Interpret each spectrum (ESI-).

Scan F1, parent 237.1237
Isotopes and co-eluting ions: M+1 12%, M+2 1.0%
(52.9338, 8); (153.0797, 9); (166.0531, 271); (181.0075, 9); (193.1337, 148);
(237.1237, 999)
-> Ion formula probably C12H17N2O3-. This scan alone may not settle the call. Observed at 1633 s. Energy setting: 35.

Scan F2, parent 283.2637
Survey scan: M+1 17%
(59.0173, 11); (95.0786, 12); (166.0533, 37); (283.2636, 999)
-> Ion C18H35O2-, likely [M-H]- of C18H36O2; structure open. Observed at 1636 s. Energy setting: 35.

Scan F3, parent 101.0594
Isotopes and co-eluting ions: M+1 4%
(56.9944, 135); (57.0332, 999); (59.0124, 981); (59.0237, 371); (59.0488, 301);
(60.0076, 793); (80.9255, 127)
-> Losses from the precursor: C2H2O to 59.0488, C3H6 to 59.0124. Formula: undetermined. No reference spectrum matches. Observed at 1643 s. Energy setting: 35.

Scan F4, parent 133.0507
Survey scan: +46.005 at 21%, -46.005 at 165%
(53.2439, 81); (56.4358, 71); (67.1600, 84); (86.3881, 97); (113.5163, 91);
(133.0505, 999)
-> The ion is C5H9O4-. This scan alone may not settle the call. Observed at 1647 s. Energy setting: 35.

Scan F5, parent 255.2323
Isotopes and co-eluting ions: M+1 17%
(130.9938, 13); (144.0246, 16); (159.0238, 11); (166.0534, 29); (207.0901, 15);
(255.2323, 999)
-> Ion formula probably C16H31O2-. Observed at 1654 s. Energy setting: 35.

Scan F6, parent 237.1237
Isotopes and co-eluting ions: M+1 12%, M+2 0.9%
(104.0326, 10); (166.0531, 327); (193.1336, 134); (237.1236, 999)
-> Ion formula probably C12H17N2O3-. Observed at 1657 s. Energy setting: 35.

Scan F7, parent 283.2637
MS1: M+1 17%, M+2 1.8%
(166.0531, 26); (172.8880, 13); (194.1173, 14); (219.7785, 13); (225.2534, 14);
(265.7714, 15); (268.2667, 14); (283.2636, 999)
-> Ion formula probably C18H35O2-. Observed at 1661 s. Energy setting: 35.

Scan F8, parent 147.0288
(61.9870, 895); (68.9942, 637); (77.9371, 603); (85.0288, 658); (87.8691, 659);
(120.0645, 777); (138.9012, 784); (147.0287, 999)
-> Ion formula probably C5H7O5-. This scan alone may not settle the call. Much of the strong signal is not assigned to this ion. The spectrum may be mixed. Observed at 1668 s. Energy setting: 35.

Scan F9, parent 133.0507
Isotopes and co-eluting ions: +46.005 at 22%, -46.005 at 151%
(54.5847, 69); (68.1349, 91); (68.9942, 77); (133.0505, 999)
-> Ion formula probably C5H9O4-. This scan alone may not settle the call. Observed at 1671 s. Energy setting: 35.

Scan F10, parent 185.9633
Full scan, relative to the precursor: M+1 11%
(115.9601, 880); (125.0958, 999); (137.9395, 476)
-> Likely inorganic or metal-containing ion. This scan alone may not settle the call. Observed at 1671 s. Energy setting: 35.

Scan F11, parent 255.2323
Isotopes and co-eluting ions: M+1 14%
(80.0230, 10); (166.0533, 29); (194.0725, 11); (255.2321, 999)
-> Ion formula probably C16H31O2-. Observed at 1678 s. Energy setting: 35.

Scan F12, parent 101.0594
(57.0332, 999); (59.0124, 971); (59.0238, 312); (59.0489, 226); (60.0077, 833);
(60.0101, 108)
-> Losses from the precursor: C3H6 to 59.0124. Formula: undetermined. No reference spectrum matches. The spectrum may be mixed. Observed at 1678 s. Energy setting: 35.

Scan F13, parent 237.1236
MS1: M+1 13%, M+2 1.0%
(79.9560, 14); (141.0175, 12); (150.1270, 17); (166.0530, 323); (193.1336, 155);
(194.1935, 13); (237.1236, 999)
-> Ion formula probably C12H17N2O3-. Observed at 1681 s. Energy setting: 35.

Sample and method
Source: Mus musculus
Instrument: Thermo Q Exactive Orbitrap
Run details: genotype: wild type dam; time: embryonic day 15; treatment: 13C-glucose infusion of dam for 3 hours; health: normal pregnancy (euglycemic); material: fetal brain
Project: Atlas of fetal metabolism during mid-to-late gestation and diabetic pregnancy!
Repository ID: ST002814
